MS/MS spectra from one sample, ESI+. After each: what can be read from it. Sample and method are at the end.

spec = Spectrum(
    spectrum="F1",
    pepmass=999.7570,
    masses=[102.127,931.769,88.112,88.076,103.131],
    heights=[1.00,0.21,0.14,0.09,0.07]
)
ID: Fragments with one fitting formula: 102.127 C6H16N+, 88.112 C5H14N+, 88.076 C4H10NO+. Energy setting: 27.5.

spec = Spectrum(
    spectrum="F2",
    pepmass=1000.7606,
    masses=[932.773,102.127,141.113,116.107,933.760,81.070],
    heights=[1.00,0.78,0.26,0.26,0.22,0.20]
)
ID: Fragments with one fitting formula: 141.113 C6H13N4+, 116.107 C6H14NO+, 102.127 C6H16N+, 81.070 C6H9+. Energy setting: 27.5.

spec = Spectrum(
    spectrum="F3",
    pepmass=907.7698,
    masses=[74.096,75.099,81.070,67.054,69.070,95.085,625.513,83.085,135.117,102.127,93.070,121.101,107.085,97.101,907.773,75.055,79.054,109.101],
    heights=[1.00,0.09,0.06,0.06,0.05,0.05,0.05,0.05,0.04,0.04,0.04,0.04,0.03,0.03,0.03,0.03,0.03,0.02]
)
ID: Ion formula C57H104NaO6+; adduct and structure open. Some main peaks are unassigned, so the spectrum may be mixed. Energy setting: 27.5.
